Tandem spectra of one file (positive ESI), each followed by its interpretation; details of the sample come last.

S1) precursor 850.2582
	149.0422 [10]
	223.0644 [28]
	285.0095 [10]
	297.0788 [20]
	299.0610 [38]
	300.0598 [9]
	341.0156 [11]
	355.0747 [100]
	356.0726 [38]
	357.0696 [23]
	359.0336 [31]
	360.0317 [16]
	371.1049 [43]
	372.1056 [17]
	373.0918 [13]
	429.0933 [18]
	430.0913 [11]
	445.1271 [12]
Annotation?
Reads as siloxane background ion. It comes off at 656 s.

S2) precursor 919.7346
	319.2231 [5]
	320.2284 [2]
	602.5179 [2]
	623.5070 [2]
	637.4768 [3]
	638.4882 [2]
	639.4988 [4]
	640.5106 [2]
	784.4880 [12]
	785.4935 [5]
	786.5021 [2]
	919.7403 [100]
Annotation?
Tentative composition C57H100NaO7+. This scan alone may not settle the call. It comes off at 779 s.

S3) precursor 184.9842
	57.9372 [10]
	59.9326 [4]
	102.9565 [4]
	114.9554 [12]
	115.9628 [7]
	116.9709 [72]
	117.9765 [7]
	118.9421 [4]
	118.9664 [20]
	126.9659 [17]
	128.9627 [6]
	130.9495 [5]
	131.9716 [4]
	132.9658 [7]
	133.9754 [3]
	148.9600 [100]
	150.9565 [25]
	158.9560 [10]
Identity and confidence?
Reads as inorganic or metal-containing ion. It comes off at 793 s.

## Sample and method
Source given for the study: food metagenome
MS platform: maXis
Study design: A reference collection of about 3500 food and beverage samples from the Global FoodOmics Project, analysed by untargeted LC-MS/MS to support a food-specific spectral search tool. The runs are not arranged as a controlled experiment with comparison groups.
Material: food and beverage
Method: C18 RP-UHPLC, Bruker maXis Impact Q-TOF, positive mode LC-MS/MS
Extract: ethanol
Data set: Global Foodomics dataset 3500
MassIVE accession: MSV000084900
